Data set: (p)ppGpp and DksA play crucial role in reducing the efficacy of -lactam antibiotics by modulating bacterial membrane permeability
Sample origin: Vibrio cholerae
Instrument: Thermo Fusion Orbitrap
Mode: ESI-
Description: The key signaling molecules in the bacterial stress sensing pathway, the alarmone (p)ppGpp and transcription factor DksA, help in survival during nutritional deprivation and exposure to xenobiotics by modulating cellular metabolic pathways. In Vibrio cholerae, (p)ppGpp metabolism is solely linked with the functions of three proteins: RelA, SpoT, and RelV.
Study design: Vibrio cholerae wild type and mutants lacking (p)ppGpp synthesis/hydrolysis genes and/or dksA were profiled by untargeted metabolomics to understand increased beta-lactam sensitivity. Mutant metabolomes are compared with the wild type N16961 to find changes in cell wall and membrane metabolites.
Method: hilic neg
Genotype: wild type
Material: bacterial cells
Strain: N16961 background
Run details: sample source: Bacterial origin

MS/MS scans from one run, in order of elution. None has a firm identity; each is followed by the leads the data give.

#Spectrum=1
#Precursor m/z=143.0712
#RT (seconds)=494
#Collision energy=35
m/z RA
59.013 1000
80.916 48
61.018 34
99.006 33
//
C7H11O3-; most likely C7H12O3 as [M-H]-. No structure assigned. (p = 0.70) The spectrum may be mixed.
Peak formulas, by exact mass: m/z 59.013 C2H3O2- (loss of C5H8O)

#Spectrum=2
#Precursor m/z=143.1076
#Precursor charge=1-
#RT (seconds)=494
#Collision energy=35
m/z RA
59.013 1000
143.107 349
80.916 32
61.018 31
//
C8H15O2-; most likely C8H16O2 as [M-H]-. No structure assigned. (p = 0.85).
Peak formulas, by exact mass: m/z 143.107 C8H15O2- (precursor); m/z 59.013 C2H3O2- (loss of C6H12)
Possible structures for C8H16O2 [M-H]- (probability): octanoate, CCCCCCCC(=O)O (0.27); Hexyl acetate, CCCCCCOC(C)=O (0.06); something else (0.67)

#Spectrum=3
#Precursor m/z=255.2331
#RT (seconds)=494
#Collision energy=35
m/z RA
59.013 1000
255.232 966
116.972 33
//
C16H31O2-; most likely C16H32O2 as [M-H]-. No structure assigned. (p = 0.73).
Peak formulas, by exact mass: m/z 255.232 C16H31O2- (precursor); m/z 59.013 C2H3O2-
Possible structures for C16H32O2 [M-H]- (probability): Tetradecyl acetate, CCCCCCCCCCCCCCOC(C)=O (0.25); tetradecan-2-yl acetate, CCCCCCCCCCCCC(C)OC(C)=O (0.04); tetradecan-7-yl acetate, CCCCCCCC(CCCCCC)OC(C)=O (0.03); something else (0.68)

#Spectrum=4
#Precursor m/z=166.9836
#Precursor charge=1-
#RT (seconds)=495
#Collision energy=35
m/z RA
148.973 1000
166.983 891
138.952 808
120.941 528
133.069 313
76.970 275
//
Reads as inorganic or metal-containing ion. (p = 0.80)

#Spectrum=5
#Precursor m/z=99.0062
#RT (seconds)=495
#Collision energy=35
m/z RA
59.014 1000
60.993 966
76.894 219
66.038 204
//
Likely salt cluster ion: C2H4O3Na-. This scan alone may not settle the call. (p = 0.95) The spectrum may be mixed.

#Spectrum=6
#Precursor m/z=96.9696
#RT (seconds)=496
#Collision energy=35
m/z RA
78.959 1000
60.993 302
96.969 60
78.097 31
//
Tentative composition CH2ClO3-. This scan alone may not settle the call. (p = 0.83).
Peak formulas, by exact mass: m/z 96.969 CH2ClO3- (precursor); m/z 78.959 CClO2- (loss of H2O); m/z 60.993 CHO3- (loss of HCl)

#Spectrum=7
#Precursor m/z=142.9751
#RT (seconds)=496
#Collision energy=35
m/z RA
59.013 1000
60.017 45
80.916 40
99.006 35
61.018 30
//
Tentative composition C2H4ClO5-. This ion alone may not settle the call. (p = 0.68) The spectrum may be mixed.

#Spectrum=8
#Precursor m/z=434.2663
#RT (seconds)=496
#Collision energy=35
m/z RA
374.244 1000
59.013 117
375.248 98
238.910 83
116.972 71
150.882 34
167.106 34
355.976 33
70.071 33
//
C23H36N3O5-; most likely C21H33N3O3 as [M+CH3COO]-. No structure assigned. Likely class: Benzene and substituted derivatives. (p = 0.77).
Peak formulas, by exact mass: m/z 374.244 C21H32N3O3- (loss of C2H4O2); m/z 59.013 C2H3O2-
Possible structures for C21H33N3O3 [M+CH3COO]- (probability): CC(C)(C)C(=O)Nc1cc(NC(=O)C(C)(C)C)cc(NC(=O)C(C)(C)C)c1 (0.41); N-[3,5-bis(3-methylbutanoylamino)phenyl]-3-methylbutanamide, CC(C)CC(=O)Nc1cc(NC(=O)CC(C)C)cc(NC(=O)CC(C)C)c1 (0.04); something else (0.55)
